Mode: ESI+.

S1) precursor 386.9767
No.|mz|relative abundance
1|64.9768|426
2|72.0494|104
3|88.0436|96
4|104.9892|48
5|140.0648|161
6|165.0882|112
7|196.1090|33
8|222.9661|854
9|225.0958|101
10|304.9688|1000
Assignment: Reads as inorganic or metal-containing ion. Observed at 44 s.

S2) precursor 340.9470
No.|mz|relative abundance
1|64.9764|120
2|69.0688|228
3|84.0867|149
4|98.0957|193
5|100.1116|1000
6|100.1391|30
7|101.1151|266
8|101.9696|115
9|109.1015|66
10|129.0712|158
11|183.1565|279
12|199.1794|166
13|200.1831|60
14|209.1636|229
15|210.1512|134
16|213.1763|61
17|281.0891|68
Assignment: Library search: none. Formula: undetermined. Fragments with one fitting formula: 109.1015 C8H13+, 100.1116 C6H14N+, 98.0957 C6H12N+, 69.0688 C5H9+. Observed at 51 s.

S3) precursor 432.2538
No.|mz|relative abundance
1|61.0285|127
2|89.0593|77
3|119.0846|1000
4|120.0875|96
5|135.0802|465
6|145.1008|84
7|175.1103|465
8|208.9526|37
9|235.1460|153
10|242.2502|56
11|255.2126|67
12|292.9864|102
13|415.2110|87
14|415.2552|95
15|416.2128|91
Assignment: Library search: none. Formula: undetermined. Fragments with one fitting formula: 145.1008 C11H13+, 89.0593 C4H9O2+, 61.0285 C2H5O2+. Observed at 167 s.

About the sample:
Acquired on: 6560 Q-TOF LC/MS
Study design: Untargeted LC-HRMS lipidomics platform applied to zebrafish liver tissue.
Run type: pooled QC
Title: Lipidomics of zebrafish liver tissues
